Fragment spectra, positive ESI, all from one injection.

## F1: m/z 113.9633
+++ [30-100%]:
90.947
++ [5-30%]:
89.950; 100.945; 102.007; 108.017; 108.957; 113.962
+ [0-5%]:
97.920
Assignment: Likely inorganic or metal-containing ion. Estimated probability 0.80. RT 12.5 min.

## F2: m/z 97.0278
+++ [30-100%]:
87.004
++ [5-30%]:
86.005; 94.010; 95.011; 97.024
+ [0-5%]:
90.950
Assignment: Tentative composition C5H5O2+. A better scan would help confirm this. Much of the strong signal is not assigned to this ion. RT 12.5 min.

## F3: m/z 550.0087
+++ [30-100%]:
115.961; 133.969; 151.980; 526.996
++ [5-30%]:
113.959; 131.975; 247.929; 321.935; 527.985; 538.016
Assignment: Likely inorganic or metal-containing ion. A better scan would help confirm this. Estimated probability 0.78. RT 12.5 min.

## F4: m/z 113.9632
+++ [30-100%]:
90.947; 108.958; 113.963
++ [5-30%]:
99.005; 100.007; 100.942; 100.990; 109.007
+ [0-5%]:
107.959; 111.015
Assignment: Likely inorganic or metal-containing ion. Estimated probability 0.80. RT 12.5 min.

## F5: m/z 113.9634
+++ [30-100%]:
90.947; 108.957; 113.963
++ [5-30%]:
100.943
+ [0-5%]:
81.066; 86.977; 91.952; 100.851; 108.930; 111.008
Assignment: Likely inorganic or metal-containing ion. Estimated probability 0.80. RT 12.5 min.

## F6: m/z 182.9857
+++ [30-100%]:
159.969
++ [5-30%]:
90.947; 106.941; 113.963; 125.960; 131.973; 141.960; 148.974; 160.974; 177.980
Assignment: Likely inorganic or metal-containing ion. Estimated probability 0.80. RT 12.5 min.

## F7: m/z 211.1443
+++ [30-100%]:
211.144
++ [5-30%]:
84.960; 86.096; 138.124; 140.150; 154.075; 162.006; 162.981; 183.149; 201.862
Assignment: Tentative composition C11H19N2O2+. RT 12.5 min.

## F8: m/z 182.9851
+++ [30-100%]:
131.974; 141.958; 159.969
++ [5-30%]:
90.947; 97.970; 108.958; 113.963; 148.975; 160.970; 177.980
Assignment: Likely inorganic or metal-containing ion. Estimated probability 0.80. RT 12.6 min.

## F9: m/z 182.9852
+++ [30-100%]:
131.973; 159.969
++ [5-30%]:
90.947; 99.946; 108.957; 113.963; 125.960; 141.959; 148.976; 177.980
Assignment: Likely inorganic or metal-containing ion. Estimated probability 0.80. RT 12.6 min.

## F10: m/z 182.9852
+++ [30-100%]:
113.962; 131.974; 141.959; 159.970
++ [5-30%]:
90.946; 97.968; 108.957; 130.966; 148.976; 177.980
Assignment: Likely inorganic or metal-containing ion. Estimated probability 0.80. RT 12.6 min.

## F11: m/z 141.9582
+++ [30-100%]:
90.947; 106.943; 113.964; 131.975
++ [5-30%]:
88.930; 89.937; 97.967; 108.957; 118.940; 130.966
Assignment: Likely inorganic or metal-containing ion. Estimated probability 0.80. RT 12.6 min.

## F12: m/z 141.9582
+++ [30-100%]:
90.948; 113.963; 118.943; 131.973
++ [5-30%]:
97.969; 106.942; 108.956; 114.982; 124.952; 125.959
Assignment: Likely inorganic or metal-containing ion. Estimated probability 0.80. RT 12.6 min.

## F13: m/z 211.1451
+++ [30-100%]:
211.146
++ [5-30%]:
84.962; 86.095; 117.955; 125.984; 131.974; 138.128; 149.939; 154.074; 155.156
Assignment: [M+H]+ of C11H18N2O2; a weak lead is Cyclo(proline-leucine), CC(C)CC1NC(=O)C2CCCN2C1=O or something close to it. RT 12.6 min.

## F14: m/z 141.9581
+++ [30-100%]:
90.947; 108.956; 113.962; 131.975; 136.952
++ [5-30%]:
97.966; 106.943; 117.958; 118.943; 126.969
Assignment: Likely inorganic or metal-containing ion. Estimated probability 0.80. RT 12.6 min.

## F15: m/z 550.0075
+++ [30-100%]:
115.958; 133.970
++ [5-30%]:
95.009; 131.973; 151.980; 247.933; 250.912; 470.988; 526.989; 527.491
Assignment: Likely inorganic or metal-containing ion. Estimated probability 0.80. RT 12.7 min.

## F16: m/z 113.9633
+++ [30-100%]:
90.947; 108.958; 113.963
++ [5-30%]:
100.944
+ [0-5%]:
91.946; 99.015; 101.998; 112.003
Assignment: Likely inorganic or metal-containing ion. Estimated probability 0.80. RT 12.7 min.

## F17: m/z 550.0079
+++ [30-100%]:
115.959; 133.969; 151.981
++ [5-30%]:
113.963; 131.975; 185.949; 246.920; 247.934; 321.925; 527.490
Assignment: Likely inorganic or metal-containing ion. Estimated probability 0.80. RT 12.7 min.

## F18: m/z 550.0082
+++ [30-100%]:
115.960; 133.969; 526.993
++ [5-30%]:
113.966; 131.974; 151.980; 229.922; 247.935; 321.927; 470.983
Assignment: Likely inorganic or metal-containing ion. Estimated probability 0.80. RT 12.7 min.

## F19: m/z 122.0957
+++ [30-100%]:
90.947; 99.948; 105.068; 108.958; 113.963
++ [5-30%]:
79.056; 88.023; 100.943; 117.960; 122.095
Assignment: Ion formula C8H12N+; adduct and structure open. Much of the strong signal is not assigned to this ion. RT 12.7 min.

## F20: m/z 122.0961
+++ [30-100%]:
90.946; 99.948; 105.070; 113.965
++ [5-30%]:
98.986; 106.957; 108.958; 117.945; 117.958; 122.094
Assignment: Ion formula C8H12N+; adduct and structure open. Much of the strong signal is not assigned to this ion. RT 12.8 min.

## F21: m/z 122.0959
+++ [30-100%]:
105.070 [C8H9+ (NH3 lost)]
++ [5-30%]:
90.946; 99.019; 99.947; 106.964; 108.959; 115.965; 117.959
+ [0-5%]:
88.954; 98.023
Assignment: Ion formula C8H12N+; adduct and structure open. A better scan would help confirm this. Estimated probability 0.96. RT 12.8 min.

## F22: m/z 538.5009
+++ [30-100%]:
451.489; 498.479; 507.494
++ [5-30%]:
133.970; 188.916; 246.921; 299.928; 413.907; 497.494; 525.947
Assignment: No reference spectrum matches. Tentative formulas, best first: C37H64NO+ (30% of fragment height). RT 12.8 min.

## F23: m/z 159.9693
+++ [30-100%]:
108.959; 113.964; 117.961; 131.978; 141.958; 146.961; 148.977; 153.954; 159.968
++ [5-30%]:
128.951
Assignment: Likely inorganic or metal-containing ion. A better scan would help confirm this. Estimated probability 0.78. RT 12.8 min.

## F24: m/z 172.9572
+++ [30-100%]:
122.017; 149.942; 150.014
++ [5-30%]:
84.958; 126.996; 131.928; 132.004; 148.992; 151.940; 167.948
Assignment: Likely inorganic or metal-containing ion. A better scan would help confirm this. Estimated probability 0.78. RT 12.9 min.

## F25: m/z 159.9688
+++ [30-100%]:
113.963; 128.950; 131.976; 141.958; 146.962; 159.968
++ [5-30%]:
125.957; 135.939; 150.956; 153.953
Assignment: Likely inorganic or metal-containing ion. A better scan would help confirm this. Estimated probability 0.78. RT 12.9 min.

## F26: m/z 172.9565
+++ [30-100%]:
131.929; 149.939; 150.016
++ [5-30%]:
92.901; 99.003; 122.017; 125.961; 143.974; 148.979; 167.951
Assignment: Likely inorganic or metal-containing ion. A better scan would help confirm this. Estimated probability 0.78. RT 12.9 min.

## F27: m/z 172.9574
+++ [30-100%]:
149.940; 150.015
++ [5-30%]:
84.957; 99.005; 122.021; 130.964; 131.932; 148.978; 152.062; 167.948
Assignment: Likely inorganic or metal-containing ion. A better scan would help confirm this. Estimated probability 0.78. RT 12.9 min.

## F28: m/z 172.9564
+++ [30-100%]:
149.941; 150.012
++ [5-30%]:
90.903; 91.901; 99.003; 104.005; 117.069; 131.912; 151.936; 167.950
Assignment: Likely inorganic or metal-containing ion. A better scan would help confirm this. Estimated probability 0.78. RT 12.9 min.

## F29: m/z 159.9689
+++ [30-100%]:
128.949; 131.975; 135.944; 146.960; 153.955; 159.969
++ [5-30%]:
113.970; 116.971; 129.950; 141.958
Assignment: Likely inorganic or metal-containing ion. Estimated probability 0.80. RT 13.0 min.

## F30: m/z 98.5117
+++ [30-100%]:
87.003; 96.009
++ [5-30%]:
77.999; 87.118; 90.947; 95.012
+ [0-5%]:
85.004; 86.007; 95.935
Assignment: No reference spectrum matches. No formula scored well. RT 13.0 min.

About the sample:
Mass spectrometer: maXis 4G
Run type: blank
Data set: AMG Bloom Attack
